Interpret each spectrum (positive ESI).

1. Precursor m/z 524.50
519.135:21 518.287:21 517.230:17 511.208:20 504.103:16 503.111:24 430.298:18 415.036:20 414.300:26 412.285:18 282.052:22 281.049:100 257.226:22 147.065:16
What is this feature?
Reads as siloxane background ion. This scan alone may not settle the call. It comes off at 12.3 min.

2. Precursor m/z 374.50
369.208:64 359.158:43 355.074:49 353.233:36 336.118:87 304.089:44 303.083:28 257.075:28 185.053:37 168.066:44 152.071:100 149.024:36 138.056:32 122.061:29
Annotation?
Reads as siloxane background ion. This scan alone may not settle the call. It comes off at 12.3 min.

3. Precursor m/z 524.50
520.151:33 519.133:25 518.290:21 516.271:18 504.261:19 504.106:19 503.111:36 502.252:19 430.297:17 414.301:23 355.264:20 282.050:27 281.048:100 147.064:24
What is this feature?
Reads as siloxane background ion. This scan alone may not settle the call. It comes off at 12.3 min.

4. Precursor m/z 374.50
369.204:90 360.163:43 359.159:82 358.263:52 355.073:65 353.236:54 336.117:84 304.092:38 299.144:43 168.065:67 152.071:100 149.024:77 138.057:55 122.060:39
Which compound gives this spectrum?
Reads as siloxane background ion. This scan alone may not settle the call. It comes off at 12.3 min.

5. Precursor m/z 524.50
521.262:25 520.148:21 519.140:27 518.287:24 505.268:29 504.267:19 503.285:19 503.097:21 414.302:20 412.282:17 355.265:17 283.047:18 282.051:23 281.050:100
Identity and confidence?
Reads as siloxane background ion. This scan alone may not settle the call. It comes off at 12.3 min.

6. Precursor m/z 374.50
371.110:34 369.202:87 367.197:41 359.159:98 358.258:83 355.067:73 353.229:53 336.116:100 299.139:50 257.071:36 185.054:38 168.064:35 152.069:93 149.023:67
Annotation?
Reads as siloxane background ion. This scan alone may not settle the call. It comes off at 12.4 min.

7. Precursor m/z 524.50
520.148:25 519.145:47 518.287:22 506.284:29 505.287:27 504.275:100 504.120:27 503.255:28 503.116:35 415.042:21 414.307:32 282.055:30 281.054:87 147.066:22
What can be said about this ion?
Reads as siloxane background ion. This scan alone may not settle the call. It comes off at 12.4 min.

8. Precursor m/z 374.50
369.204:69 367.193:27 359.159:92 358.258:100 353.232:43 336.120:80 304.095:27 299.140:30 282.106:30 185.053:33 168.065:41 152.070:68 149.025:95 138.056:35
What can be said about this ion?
Reads as siloxane background ion. This scan alone may not settle the call. It comes off at 12.4 min.

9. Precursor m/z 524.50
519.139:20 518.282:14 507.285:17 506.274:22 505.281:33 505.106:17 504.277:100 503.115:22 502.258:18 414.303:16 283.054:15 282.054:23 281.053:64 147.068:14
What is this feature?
Reads as siloxane background ion. This scan alone may not settle the call. It comes off at 12.4 min.

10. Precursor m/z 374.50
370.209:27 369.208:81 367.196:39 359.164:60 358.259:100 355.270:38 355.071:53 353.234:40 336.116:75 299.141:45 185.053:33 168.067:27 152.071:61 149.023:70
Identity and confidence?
Reads as siloxane background ion. This scan alone may not settle the call. It comes off at 12.4 min.

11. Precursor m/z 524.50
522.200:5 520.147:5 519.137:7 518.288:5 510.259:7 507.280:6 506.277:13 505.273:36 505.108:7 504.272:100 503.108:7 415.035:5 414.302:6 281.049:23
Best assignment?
Reads as siloxane background ion. This scan alone may not settle the call. It comes off at 12.4 min.

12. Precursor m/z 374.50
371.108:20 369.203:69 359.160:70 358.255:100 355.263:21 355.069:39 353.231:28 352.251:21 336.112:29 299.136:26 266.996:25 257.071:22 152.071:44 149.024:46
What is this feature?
Reads as siloxane background ion. This scan alone may not settle the call. It comes off at 12.4 min.

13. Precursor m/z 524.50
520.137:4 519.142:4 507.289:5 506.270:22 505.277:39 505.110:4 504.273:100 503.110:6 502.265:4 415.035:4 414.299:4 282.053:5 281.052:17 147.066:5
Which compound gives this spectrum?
Reads as siloxane background ion. This scan alone may not settle the call. It comes off at 12.4 min.

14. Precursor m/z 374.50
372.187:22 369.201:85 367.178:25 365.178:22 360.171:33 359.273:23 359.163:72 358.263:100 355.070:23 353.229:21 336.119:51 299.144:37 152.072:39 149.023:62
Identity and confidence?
Reads as siloxane background ion. This scan alone may not settle the call. It comes off at 12.4 min.

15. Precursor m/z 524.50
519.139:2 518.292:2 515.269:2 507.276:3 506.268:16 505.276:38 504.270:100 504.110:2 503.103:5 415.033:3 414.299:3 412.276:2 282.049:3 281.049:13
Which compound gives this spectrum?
Reads as siloxane background ion. This scan alone may not settle the call. It comes off at 12.4 min.

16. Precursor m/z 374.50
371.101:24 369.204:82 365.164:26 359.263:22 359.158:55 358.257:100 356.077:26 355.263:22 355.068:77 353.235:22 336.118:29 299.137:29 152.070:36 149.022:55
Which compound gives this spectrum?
Reads as siloxane background ion. This scan alone may not settle the call. It comes off at 12.4 min.

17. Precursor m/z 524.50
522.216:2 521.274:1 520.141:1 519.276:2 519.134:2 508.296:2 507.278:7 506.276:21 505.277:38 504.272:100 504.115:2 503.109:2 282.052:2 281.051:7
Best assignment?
Reads as siloxane background ion. This scan alone may not settle the call. It comes off at 12.4 min.

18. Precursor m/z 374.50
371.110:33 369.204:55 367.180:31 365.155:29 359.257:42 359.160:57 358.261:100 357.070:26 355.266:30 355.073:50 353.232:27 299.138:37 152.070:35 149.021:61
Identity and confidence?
Reads as siloxane background ion. This scan alone may not settle the call. It comes off at 12.4 min.

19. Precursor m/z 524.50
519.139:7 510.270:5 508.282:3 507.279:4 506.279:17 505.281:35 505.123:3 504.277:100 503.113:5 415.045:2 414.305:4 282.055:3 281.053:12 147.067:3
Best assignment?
Reads as siloxane background ion. This scan alone may not settle the call. It comes off at 12.4 min.

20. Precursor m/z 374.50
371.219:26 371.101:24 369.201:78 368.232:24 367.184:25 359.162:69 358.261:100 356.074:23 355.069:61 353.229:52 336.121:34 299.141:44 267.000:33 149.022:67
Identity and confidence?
Reads as siloxane background ion. This scan alone may not settle the call. It comes off at 12.4 min.

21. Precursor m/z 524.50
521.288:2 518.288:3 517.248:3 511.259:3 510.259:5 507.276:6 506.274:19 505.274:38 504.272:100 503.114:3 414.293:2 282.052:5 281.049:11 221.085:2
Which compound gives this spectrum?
Reads as siloxane background ion. This scan alone may not settle the call. It comes off at 12.4 min.

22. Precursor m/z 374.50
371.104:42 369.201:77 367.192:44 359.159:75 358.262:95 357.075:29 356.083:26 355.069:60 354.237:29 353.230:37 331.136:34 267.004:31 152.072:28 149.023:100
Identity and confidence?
Reads as siloxane background ion. This scan alone may not settle the call. It comes off at 12.5 min.

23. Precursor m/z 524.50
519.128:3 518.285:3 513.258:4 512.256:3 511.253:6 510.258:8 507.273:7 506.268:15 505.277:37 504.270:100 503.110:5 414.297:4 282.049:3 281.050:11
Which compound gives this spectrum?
Reads as siloxane background ion. This scan alone may not settle the call. It comes off at 12.5 min.

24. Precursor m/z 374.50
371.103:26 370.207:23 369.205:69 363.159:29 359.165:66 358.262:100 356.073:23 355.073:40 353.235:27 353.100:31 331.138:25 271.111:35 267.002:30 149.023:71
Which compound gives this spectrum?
Reads as siloxane background ion. This scan alone may not settle the call. It comes off at 12.5 min.

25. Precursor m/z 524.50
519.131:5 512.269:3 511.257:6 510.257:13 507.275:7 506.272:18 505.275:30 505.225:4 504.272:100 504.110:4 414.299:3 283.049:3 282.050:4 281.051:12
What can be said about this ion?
Reads as siloxane background ion. This scan alone may not settle the call. It comes off at 12.5 min.

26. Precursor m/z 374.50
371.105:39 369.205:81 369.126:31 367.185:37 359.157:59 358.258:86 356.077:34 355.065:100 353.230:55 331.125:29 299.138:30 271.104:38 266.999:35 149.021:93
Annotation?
Reads as siloxane background ion. This scan alone may not settle the call. It comes off at 12.5 min.

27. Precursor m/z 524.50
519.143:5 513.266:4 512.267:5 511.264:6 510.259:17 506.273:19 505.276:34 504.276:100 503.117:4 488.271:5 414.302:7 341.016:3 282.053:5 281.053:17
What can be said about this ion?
Reads as siloxane background ion. This scan alone may not settle the call. It comes off at 12.5 min.

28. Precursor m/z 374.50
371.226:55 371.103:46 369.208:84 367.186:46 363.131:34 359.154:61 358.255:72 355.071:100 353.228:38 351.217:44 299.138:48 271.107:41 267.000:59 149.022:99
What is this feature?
Reads as siloxane background ion. This scan alone may not settle the call. It comes off at 12.5 min.

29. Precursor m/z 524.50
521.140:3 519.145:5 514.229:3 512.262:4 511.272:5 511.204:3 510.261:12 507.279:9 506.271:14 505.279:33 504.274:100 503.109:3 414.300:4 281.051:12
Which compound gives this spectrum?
Reads as siloxane background ion. This scan alone may not settle the call. It comes off at 12.5 min.

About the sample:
Organism or sample type: Homo sapiens
Mass spectrometer: TripleTOF 5600+
Sample: clinical group: NASH with hepatocellular carcinoma; material: serum; method: SWATH positive mode
Data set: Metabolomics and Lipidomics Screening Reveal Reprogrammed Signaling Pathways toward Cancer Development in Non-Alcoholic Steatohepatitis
